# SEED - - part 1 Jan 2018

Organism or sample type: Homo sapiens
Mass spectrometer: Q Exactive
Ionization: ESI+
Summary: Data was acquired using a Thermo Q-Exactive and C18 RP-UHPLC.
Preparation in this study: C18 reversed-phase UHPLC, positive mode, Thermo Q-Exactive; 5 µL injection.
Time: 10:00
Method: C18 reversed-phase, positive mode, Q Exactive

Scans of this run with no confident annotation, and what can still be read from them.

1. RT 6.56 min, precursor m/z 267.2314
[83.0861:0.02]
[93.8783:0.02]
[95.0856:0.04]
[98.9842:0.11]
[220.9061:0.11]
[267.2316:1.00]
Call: By mass alone: 95.0856 C7H11+, 83.0861 C6H11+. No formula scored well. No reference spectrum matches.

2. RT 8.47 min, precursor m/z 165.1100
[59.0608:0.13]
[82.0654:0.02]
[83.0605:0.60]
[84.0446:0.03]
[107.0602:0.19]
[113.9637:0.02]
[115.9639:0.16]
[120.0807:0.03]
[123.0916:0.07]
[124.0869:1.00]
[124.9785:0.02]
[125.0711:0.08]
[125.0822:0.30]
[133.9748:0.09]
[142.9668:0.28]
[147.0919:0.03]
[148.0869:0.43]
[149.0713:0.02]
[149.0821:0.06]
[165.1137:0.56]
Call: Possibly a dimer of the ion at 83.0605. By mass alone: 83.0605 C4H7N2+, 59.0608 C2H7N2+. No formula scored well. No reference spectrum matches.

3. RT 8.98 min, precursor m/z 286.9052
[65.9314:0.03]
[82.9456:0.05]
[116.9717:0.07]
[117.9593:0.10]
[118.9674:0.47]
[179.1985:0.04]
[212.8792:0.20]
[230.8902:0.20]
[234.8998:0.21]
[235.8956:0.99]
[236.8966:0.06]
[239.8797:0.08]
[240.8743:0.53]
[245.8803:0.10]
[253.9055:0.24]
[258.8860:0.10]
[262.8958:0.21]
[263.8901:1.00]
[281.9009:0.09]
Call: Likely inorganic or metal-containing ion. Confidence 0.80.

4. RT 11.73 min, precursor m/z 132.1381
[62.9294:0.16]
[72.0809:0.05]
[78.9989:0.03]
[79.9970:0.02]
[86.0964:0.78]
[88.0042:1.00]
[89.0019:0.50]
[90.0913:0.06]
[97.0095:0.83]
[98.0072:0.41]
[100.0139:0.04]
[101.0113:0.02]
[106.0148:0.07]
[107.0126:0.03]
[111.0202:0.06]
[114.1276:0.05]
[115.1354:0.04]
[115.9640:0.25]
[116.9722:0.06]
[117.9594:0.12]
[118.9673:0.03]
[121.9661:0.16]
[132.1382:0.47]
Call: Likely formula C7H17NO ([M+H]+, ion C7H18NO+). Some main peaks are unassigned, so the spectrum may be mixed.
